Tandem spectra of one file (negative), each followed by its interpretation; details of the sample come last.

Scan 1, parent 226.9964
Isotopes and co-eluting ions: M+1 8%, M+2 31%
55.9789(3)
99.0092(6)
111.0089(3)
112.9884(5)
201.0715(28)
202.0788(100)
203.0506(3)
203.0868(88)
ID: Tentative composition C6H8ClO7-. Another ion of the same compound would help confirm this. Some main peaks are unassigned, so the spectrum may be mixed. tR 1.8 min. Energy setting: 40.

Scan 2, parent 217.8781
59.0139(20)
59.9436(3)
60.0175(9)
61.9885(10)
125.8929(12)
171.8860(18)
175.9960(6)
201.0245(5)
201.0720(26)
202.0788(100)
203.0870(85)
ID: Likely inorganic or metal-containing ion. A better scan would help confirm this. Confidence 0.72. tR 1.6 min. Energy setting: 40.

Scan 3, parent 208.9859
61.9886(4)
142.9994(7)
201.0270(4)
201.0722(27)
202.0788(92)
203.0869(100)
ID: Composition C6H6ClO6-; not identified further. Another ion of the same compound would help confirm this. Some main peaks are unassigned, so the spectrum may be mixed. The spectrum may be mixed. tR 1.7 min. Energy setting: 40.

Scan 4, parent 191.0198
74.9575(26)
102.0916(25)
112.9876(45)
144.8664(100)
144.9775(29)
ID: Composition C6H7O7-; not identified further. Some main peaks are unassigned, so the spectrum may be mixed. The spectrum may be mixed. tR 1.6 min. Energy setting: 30.

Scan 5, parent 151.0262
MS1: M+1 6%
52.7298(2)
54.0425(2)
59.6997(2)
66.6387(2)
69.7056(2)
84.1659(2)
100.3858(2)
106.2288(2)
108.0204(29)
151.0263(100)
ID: Likely formula C5H4N4O2 ([M-H]-, ion C5H3N4O2-). A better scan would help confirm this. Confidence 0.92. tR 1.9 min. Energy setting: 30.
Structure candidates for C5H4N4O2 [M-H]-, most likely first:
  Oxypurinol, O=c1nc2[nH][nH]cc-2c(=O)[nH]1 0.39
  none of these 0.61
Peaks:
  108.0204 C4H2N3O-
  151.0263 precursor

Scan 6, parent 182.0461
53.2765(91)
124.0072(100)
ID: Composition C8H8NO4-; not identified further. A better scan would help confirm this. The spectrum may be mixed. tR 1.3 min. Energy setting: 20.

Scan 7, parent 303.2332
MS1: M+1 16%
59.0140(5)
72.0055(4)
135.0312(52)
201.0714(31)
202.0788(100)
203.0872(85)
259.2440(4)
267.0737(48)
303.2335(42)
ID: Tentative composition C20H31O2-. Some main peaks are unassigned, so the spectrum may be mixed. tR 1.8 min. Energy setting: 40.

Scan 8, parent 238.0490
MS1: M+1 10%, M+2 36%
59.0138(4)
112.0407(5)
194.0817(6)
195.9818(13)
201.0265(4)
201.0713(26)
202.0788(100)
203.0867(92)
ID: Composition C8H13ClNO5-; not identified further. Another ion of the same compound would help confirm this. Some main peaks are unassigned, so the spectrum may be mixed. tR 1.4 min. Energy setting: 40.

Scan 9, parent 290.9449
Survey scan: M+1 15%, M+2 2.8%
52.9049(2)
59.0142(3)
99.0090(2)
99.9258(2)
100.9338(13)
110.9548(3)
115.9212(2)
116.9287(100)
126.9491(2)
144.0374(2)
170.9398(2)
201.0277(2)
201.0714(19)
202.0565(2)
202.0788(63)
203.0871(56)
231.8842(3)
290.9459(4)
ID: Likely metal adduct ion. Confidence 0.56. tR 1.6 min. Energy setting: 40.

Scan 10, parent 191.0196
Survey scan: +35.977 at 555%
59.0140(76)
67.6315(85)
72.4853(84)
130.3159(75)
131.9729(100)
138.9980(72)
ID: Likely formula C6H8O7 ([M-H]-, ion C6H7O7-). Some main peaks are unassigned, so the spectrum may be mixed. tR 1.7 min. Energy setting: 30.

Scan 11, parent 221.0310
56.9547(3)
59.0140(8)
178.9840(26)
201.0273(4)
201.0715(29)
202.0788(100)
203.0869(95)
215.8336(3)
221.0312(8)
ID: Tentative composition C7H9O8-. Another ion of the same compound would help confirm this. Some main peaks are unassigned, so the spectrum may be mixed. The spectrum may be mixed. tR 1.4 min. Energy setting: 50.

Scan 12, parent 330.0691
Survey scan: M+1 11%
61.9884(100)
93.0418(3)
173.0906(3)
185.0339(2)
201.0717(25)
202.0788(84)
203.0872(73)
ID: Tentative formulas, best first: C17H14FNO3P-, score 0.13. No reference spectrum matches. tR 1.8 min. Energy setting: 40.

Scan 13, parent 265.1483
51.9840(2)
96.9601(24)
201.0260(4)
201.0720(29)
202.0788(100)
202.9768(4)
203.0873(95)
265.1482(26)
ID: Composition C12H25O4S-; not identified further. Some main peaks are unassigned, so the spectrum may be mixed. tR 1.9 min. Energy setting: 40.

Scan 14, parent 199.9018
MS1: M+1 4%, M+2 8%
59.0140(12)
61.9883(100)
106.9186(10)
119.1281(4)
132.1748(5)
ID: Likely inorganic or metal-containing ion. A better scan would help confirm this. Confidence 0.78. tR 1.5 min. Energy setting: 40.

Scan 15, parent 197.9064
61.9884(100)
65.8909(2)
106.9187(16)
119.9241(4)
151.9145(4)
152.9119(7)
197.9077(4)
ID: Likely inorganic or metal-containing ion. Confidence 0.80. tR 1.5 min. Energy setting: 40.

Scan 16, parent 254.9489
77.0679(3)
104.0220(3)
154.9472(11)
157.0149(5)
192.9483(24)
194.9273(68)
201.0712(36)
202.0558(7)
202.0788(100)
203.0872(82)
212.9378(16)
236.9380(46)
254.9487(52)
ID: Mass differences fit H2O to 236.9380, C2H4O2 to 194.9273. No formula scored well. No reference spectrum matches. The spectrum may be mixed. tR 1.4 min. Energy setting: 40.

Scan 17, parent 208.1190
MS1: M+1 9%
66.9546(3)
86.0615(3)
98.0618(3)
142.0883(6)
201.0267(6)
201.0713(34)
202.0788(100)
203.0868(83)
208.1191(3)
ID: Tentative composition C8H18NO5-. Some main peaks are unassigned, so the spectrum may be mixed. tR 1.4 min. Energy setting: 40.

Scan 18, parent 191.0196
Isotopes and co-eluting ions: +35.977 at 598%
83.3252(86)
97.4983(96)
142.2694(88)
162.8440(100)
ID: Composition C6H7O7-; not identified further. A better scan would help confirm this. Some main peaks are unassigned, so the spectrum may be mixed. tR 1.8 min. Energy setting: 30.

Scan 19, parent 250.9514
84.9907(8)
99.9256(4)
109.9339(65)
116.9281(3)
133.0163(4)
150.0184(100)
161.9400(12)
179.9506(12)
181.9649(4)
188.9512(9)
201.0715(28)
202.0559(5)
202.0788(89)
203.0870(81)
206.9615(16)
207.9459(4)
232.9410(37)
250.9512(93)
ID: Likely inorganic or metal-containing ion. Confidence 0.80. tR 1.7 min. Energy setting: 40.

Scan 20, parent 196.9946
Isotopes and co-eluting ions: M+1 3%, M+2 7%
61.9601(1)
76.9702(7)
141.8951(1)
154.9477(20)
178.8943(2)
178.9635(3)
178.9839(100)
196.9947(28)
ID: Likely inorganic or metal-containing ion. A better scan would help confirm this. Confidence 0.78. tR 1.4 min. Energy setting: 40.

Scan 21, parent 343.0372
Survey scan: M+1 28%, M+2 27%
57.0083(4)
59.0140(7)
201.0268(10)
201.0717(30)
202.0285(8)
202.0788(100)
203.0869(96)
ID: By mass alone: 59.0140 C2H3O2-. Tentative formulas, best first: C17H12O6P-, score 0.22; C18H12ClO5-, score 0.11. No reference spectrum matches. tR 1.6 min. Energy setting: 30.

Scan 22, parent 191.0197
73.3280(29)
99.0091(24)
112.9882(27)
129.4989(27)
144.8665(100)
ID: Composition C6H7O7-; not identified further. Some main peaks are unassigned, so the spectrum may be mixed. The spectrum may be mixed. tR 1.5 min. Energy setting: 30.

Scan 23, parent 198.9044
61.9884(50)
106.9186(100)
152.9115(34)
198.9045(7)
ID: Likely inorganic or metal-containing ion. Confidence 0.80. tR 1.5 min. Energy setting: 40.

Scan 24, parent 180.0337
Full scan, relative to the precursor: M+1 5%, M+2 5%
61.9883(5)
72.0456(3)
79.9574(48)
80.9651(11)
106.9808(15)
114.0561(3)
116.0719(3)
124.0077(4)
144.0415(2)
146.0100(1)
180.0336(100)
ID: Likely inorganic or metal-containing ion. Confidence 0.80. tR 1.7 min. Energy setting: 40.

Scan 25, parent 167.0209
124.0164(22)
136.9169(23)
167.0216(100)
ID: Tentative composition C5H3N4O3-. Another ion of the same compound would help confirm this. tR 1.8 min. Energy setting: 20.

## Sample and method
Acquired on: Thermo Orbitrap Exploris 120
Sample metadata: run type: pooled QC; chromatography: HILIC; Premier ZHILIC column (2.1 × 100 mm, 1.7 μm); material: Colon
Project: In Vivo Metabolic Flux Analysis of Glycolysis and the Pentose Phosphate Pathway Using U-¹³C-Glucose Stable Isotope Tracing
